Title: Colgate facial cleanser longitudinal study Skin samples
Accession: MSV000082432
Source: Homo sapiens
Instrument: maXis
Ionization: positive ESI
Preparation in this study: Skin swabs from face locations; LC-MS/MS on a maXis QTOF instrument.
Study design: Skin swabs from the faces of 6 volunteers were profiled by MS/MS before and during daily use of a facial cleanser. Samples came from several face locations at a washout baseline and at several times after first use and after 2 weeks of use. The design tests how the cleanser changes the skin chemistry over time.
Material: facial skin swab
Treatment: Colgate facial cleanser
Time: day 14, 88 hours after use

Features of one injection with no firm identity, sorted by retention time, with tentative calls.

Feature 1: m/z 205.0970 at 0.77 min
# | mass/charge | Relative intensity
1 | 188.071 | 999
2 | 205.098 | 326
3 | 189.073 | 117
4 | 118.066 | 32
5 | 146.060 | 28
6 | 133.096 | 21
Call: Likely Tryptophan, NC(Cc1c[nH]c2ccccc12)C(=O)O (C11H12N2O2, [M+H]+). Likely class: Indoles and derivatives. (p = 0.77).
Annotated peaks: 188.071 C11H10NO2+ (NH3 lost); 205.098 precursor
Ranked candidates for C11H12N2O2 [M+H]+: Tryptophan, NC(Cc1c[nH]c2ccccc12)C(=O)O (0.77); other (0.23)

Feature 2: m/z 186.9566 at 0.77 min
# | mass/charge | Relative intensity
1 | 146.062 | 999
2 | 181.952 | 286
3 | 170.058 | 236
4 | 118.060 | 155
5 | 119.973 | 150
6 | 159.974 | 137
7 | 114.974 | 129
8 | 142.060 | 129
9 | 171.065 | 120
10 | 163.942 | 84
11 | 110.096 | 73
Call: Reads as inorganic or metal-containing ion. A better scan would help confirm this. (p = 0.77)

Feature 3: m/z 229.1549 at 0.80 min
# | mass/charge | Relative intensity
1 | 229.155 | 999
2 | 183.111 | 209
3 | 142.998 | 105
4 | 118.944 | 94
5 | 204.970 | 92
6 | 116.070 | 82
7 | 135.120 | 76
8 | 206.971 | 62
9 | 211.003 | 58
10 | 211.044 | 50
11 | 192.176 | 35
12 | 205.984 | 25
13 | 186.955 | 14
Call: The ion is C11H21N2O3+. A better scan would help confirm this.

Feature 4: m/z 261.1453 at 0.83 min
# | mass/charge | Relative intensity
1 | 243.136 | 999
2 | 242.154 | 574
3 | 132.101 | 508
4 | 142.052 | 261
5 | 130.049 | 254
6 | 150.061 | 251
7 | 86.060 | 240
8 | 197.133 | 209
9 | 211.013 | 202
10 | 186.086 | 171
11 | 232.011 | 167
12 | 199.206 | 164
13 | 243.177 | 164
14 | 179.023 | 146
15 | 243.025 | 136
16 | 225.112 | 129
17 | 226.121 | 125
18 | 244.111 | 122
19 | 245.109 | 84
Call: Precursor loses H2O to 243.136. Small ions: 86.060 C4H8NO+. Formula: undetermined. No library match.

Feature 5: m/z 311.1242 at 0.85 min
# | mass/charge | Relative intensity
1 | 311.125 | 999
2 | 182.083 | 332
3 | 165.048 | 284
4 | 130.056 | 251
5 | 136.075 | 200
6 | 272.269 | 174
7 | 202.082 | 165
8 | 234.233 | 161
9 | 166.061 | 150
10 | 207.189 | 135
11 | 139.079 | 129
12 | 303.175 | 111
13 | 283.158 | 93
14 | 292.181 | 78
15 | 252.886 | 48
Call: [M+H]+ of C14H18N2O6; probably Glutamyltyrosine, NC(CCC(=O)NC(Cc1ccc(O)cc1)C(=O)O)C(=O)O or a near isomer.

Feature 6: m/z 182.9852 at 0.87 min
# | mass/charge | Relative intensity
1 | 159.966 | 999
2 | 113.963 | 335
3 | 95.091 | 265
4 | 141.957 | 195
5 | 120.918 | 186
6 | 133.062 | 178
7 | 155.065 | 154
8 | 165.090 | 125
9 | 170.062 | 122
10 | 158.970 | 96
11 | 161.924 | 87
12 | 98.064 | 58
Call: Reads as inorganic or metal-containing ion. A better scan would help confirm this. (p = 0.75)

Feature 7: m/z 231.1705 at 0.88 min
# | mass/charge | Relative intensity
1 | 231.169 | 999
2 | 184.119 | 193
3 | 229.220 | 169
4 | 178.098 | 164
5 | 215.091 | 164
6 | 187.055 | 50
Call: Tentative composition C11H23N2O3+. A better scan would help confirm this.

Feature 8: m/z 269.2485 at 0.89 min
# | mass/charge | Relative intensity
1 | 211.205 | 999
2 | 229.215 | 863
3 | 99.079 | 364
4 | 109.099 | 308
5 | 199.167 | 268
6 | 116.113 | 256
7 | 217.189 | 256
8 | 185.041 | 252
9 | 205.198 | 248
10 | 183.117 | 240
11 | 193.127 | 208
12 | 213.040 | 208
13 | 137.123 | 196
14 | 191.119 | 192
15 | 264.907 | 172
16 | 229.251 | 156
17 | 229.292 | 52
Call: The ion is C17H33O2+. A better scan would help confirm this.

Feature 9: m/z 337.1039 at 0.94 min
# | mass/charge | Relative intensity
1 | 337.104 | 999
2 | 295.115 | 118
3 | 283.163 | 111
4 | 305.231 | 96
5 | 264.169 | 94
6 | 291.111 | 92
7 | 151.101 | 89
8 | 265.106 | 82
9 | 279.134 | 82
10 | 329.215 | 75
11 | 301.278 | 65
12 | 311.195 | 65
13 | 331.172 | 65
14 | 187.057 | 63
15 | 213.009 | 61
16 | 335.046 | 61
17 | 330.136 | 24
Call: Tentative composition C18H18NaO5+. This ion alone may not settle the call.

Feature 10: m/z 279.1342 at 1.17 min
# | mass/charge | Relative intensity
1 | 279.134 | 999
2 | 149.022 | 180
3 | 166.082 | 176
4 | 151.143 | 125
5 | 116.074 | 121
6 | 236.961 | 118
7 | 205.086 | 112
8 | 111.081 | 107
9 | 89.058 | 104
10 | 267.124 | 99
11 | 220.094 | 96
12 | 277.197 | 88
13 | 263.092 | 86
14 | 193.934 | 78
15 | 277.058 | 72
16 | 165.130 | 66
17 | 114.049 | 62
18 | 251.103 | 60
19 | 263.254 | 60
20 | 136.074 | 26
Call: Tentative composition C14H19N2O4+. A better scan would help confirm this.

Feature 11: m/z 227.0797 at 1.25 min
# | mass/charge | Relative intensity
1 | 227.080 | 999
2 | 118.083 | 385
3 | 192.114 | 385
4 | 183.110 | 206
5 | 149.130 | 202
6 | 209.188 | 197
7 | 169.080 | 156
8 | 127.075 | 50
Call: Tentative composition C11H12N2NaO2+. This ion alone may not settle the call.

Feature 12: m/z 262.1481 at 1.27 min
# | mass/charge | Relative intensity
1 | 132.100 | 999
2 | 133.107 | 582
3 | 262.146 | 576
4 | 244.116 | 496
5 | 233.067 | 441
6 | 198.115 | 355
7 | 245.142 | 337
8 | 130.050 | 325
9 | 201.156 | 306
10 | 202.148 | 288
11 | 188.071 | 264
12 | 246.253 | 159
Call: Precursor loses C5H7NO3 to 133.107. Small ions: 130.050 C5H8NO3+. Formula: undetermined. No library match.

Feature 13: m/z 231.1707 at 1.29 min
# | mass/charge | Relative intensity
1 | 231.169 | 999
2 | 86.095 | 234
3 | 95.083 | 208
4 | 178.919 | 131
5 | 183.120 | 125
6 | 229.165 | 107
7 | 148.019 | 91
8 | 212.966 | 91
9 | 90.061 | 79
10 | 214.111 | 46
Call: The ion is C11H23N2O3+. A better scan would help confirm this.

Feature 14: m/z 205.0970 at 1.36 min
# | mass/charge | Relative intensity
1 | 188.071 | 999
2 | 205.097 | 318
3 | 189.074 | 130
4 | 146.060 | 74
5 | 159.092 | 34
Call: Likely Tryptophan, NC(Cc1c[nH]c2ccccc12)C(=O)O (C11H12N2O2, [M+H]+). Likely class: Indoles and derivatives. (p = 0.78).
Annotated peaks: 146.060 C9H8NO+ (C2H5NO lost); 188.071 C11H10NO2+ (NH3 lost); 205.097 precursor
Ranked candidates for C11H12N2O2 [M+H]+: Tryptophan, NC(Cc1c[nH]c2ccccc12)C(=O)O (0.78); other (0.22)

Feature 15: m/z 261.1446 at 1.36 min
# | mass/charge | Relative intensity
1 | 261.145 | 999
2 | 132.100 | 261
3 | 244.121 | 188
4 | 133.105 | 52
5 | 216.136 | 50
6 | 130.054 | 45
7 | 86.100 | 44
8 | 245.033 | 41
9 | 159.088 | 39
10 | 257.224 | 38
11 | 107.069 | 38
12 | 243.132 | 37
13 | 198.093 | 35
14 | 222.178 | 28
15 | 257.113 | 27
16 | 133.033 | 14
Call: The ion is C11H21N2O5+.

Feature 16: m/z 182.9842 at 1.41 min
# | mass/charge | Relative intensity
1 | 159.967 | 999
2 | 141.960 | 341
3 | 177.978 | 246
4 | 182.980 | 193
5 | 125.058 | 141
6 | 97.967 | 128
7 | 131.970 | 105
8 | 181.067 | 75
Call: Reads as inorganic or metal-containing ion. (p = 0.80)
